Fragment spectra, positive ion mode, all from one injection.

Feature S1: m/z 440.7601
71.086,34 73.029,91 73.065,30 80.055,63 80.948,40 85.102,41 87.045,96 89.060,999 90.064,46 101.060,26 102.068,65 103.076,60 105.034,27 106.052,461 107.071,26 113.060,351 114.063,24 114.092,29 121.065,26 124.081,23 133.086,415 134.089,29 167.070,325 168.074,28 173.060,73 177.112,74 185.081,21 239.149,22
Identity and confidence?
By mass alone: 113.060 C6H9O2+, 103.076 C5H11O2+, 89.060 C4H9O2+, 87.045 C4H7O2+, 73.029 C3H5O2+. Commonly read as 89.060 (polyethylene glycol unit), though other structures fit. Retention 556 s.

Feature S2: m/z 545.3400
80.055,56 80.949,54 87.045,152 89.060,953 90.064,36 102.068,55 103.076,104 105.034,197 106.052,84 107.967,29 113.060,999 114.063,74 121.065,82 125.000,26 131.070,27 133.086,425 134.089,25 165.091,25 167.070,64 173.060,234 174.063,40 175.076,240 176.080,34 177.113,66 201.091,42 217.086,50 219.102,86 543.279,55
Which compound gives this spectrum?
By mass alone: 121.065 C8H9O+, 113.060 C6H9O2+, 103.076 C5H11O2+, 89.060 C4H9O2+, 87.045 C4H7O2+. Commonly read as 89.060 (polyethylene glycol unit), though other structures fit. Retention 556 s.

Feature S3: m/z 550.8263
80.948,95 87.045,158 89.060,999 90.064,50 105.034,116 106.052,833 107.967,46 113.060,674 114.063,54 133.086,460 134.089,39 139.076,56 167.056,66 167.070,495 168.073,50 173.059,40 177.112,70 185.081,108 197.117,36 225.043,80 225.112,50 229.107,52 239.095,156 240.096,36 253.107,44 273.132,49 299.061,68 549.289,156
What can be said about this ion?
By mass alone: 113.060 C6H9O2+, 89.060 C4H9O2+, 87.045 C4H7O2+. Commonly read as 89.060 (polyethylene glycol unit), though other structures fit. Retention 556 s.

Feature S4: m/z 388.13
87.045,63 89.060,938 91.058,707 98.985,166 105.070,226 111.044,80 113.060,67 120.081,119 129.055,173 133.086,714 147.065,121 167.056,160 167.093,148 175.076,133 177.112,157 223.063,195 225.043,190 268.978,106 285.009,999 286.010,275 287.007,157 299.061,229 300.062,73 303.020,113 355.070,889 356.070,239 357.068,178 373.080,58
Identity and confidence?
By mass alone: 120.081 C8H10N+, 113.060 C6H9O2+, 111.044 C6H7O2+, 105.070 C8H9+, 89.060 C4H9O2+. Commonly read as 89.060 (polyethylene glycol unit), though other structures fit. Retention 556 s.

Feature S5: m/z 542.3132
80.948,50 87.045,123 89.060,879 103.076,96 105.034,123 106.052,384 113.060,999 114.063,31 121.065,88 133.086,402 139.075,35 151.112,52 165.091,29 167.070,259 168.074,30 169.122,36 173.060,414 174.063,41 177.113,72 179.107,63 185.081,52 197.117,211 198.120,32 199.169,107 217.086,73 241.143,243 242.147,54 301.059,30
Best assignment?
By mass alone: 121.065 C8H9O+, 113.060 C6H9O2+, 103.076 C5H11O2+, 89.060 C4H9O2+, 87.045 C4H7O2+. Commonly read as 89.060 (polyethylene glycol unit), though other structures fit. Retention 556 s.

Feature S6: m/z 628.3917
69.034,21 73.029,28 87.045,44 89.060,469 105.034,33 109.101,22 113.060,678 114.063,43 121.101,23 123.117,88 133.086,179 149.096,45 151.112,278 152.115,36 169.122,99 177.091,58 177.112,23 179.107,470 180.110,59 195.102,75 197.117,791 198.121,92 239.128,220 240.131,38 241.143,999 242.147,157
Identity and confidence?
By mass alone: 123.117 C9H15+, 113.060 C6H9O2+, 89.060 C4H9O2+. Commonly read as 89.060 (polyethylene glycol unit), though other structures fit. Retention 557 s.

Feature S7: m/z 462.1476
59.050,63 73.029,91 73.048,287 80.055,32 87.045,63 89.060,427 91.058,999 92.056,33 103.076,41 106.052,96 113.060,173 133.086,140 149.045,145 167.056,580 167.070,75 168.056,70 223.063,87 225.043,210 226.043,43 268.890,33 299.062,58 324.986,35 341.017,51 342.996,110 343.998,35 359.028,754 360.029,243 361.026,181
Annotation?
Reads as siloxane background ion. Retention 557 s.

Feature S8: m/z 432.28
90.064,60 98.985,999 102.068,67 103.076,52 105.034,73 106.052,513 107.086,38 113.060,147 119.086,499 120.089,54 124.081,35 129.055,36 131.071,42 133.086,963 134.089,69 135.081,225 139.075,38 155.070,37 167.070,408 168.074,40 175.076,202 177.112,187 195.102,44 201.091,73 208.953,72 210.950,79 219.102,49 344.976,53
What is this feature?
By mass alone: 119.086 C9H11+, 113.060 C6H9O2+, 103.076 C5H11O2+. Retention 557 s.

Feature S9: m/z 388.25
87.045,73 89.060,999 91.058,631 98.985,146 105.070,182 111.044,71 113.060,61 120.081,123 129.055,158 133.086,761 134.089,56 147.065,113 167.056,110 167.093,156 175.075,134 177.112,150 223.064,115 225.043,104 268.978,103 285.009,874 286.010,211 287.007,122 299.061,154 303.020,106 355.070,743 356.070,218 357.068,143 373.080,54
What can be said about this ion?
Probably not a sample metabolite as such: magnesium adduct ion, MgC14H37N4O5Na+. Retention 557 s.

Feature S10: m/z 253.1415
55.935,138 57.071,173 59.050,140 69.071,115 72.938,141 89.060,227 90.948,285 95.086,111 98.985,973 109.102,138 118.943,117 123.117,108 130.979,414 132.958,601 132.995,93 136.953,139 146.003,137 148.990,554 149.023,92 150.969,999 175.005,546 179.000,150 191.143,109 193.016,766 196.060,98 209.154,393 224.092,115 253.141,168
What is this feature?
By mass alone: 109.102 C8H13+, 89.060 C4H9O2+, 69.071 C5H9+, 59.050 C3H7O+, 57.071 C4H9+. Commonly read as 89.060 (polyethylene glycol unit), though other structures fit. Retention 557 s.

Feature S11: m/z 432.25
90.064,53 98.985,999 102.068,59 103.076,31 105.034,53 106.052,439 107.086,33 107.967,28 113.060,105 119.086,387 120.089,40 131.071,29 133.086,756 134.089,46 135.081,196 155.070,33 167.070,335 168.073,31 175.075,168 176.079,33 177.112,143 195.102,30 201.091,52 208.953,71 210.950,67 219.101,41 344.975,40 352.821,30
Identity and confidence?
By mass alone: 135.081 C9H11O+, 119.086 C9H11+, 113.060 C6H9O2+. Retention 558 s.

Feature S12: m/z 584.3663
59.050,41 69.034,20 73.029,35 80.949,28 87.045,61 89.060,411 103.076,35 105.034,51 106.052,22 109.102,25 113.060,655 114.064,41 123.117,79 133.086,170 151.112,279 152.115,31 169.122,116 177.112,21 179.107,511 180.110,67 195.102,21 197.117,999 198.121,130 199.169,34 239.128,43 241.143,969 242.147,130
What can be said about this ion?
By mass alone: 123.117 C9H15+, 113.060 C6H9O2+, 89.060 C4H9O2+, 87.045 C4H7O2+. Commonly read as 89.060 (polyethylene glycol unit), though other structures fit. Retention 558 s.

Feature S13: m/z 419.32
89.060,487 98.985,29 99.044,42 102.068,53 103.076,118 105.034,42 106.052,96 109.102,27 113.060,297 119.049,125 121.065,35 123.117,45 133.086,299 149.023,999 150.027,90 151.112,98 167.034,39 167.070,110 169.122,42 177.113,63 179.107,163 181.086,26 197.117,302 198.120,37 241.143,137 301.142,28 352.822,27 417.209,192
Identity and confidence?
By mass alone: 113.060 C6H9O2+, 103.076 C5H11O2+, 89.060 C4H9O2+. Commonly read as 89.060 (polyethylene glycol unit), though other structures fit. Retention 558 s.

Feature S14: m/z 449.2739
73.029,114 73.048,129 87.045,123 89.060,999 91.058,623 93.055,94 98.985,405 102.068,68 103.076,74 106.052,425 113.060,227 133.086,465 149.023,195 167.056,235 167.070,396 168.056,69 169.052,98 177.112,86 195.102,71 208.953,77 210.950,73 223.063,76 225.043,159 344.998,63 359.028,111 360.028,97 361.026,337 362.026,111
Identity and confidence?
By mass alone: 113.060 C6H9O2+, 93.055 C3H9O3+, 89.060 C4H9O2+, 87.045 C4H7O2+, 73.029 C3H5O2+. Commonly read as 89.060 (polyethylene glycol unit), though other structures fit. Retention 559 s.

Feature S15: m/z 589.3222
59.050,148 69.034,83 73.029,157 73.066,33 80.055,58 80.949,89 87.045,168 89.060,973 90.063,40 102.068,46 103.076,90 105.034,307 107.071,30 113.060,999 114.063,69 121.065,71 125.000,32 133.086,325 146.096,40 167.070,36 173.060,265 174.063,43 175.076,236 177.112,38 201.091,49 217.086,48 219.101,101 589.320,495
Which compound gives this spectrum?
By mass alone: 113.060 C6H9O2+, 89.060 C4H9O2+, 87.045 C4H7O2+, 73.029 C3H5O2+, 59.050 C3H7O+. Commonly read as 89.060 (polyethylene glycol unit), though other structures fit. Retention 560 s.

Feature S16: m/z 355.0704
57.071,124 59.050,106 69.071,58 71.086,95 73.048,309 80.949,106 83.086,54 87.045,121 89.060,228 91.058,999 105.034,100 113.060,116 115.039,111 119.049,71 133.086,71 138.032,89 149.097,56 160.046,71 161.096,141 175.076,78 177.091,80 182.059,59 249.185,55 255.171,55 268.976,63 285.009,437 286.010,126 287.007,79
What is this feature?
Reads as siloxane background ion. Retention 560 s.

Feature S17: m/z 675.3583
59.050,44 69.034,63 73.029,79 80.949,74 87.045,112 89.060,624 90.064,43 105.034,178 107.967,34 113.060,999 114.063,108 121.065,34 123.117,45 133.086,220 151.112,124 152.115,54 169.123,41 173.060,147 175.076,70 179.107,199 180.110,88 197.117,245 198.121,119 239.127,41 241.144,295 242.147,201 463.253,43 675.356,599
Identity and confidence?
By mass alone: 113.060 C6H9O2+, 89.060 C4H9O2+, 87.045 C4H7O2+, 73.029 C3H5O2+, 69.034 C4H5O+. Commonly read as 89.060 (polyethylene glycol unit), though other structures fit. Retention 560 s.

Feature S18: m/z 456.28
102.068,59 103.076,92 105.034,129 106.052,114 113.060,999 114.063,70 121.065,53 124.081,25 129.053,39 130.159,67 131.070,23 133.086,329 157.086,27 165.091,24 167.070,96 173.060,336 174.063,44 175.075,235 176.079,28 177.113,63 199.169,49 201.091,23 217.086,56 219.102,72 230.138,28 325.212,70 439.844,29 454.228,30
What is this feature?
By mass alone: 130.159 C8H20N+, 121.065 C8H9O+, 113.060 C6H9O2+, 103.076 C5H11O2+. Retention 561 s.

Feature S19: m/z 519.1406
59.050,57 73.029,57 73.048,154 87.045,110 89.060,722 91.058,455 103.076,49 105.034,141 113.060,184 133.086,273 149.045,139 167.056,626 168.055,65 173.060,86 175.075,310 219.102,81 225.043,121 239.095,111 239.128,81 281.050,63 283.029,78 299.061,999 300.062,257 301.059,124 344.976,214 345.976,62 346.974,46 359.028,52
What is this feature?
Reads as metal adduct ion. Retention 561 s.

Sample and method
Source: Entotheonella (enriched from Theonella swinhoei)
Mass spectrometer: Q Exactive
Study design: Extracts of the marine sponge Theonella swinhoei (yellow chemotype) were compared with extracts of Entotheonella-enriched cell fractions obtained by differential centrifugation. The aim was to show which sponge natural products are associated with the Entotheonella symbiont.
Title: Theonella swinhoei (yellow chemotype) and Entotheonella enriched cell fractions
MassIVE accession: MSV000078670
